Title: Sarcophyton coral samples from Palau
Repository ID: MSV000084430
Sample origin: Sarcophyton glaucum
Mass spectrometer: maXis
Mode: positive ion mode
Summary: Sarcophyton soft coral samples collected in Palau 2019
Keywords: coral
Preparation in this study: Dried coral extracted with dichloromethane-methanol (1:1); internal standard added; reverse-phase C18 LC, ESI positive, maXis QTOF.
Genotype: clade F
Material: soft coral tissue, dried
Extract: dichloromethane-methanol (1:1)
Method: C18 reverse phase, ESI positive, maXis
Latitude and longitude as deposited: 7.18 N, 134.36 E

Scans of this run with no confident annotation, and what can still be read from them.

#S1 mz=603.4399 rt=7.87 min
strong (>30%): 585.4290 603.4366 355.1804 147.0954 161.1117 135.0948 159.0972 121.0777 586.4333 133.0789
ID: Mass differences fit H2O to 585.4290.

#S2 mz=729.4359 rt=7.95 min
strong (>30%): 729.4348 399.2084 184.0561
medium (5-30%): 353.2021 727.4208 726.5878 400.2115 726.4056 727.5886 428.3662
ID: Not annotated.

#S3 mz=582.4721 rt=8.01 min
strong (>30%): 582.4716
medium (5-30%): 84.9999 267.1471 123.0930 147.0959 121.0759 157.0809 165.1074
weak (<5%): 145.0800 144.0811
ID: Small ions: 144.0811 C10H10N+, 121.0759 C7H9N2+.

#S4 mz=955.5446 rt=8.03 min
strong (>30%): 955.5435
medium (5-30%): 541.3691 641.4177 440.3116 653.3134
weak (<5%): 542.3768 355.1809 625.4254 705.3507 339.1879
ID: Not annotated.

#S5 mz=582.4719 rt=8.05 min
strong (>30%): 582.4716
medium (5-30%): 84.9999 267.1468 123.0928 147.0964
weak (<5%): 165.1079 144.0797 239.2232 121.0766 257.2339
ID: Small ions: 121.0766 C7H9N2+.

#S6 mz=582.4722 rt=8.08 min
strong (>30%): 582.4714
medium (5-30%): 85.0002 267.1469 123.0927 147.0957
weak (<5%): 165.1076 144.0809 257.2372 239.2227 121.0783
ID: Small ions: 144.0809 C10H10N+.

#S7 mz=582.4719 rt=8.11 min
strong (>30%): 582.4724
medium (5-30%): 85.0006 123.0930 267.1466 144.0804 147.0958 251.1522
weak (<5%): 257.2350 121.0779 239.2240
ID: Small ions: 144.0804 C10H10N+.

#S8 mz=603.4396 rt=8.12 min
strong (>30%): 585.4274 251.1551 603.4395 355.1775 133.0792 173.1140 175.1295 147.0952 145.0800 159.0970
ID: Mass differences fit H2O to 585.4274.

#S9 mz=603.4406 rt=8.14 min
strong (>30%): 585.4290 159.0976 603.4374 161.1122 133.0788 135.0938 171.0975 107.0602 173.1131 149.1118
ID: Mass differences fit H2O to 585.4290. Small ions: 107.0602 C6H7N2+.

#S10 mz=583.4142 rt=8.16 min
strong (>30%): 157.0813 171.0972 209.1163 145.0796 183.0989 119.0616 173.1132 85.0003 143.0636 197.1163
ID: Not annotated.

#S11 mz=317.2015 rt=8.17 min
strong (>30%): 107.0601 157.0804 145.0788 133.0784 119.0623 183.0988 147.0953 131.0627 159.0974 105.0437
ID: Small ions: 107.0601 C6H7N2+.

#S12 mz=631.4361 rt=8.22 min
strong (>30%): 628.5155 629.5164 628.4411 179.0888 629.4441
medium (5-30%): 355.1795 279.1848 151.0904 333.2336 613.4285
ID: No annotation.

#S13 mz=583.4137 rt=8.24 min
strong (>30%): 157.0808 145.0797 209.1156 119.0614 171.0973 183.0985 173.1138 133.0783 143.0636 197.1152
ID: Not annotated.

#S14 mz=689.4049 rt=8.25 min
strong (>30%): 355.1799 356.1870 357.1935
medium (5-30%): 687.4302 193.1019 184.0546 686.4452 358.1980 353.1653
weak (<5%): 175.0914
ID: Tentative formulas, best first: C34H61N2O10S+, score 0.16.

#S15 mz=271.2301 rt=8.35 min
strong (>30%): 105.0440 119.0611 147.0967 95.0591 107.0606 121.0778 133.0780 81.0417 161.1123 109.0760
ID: Unassigned.
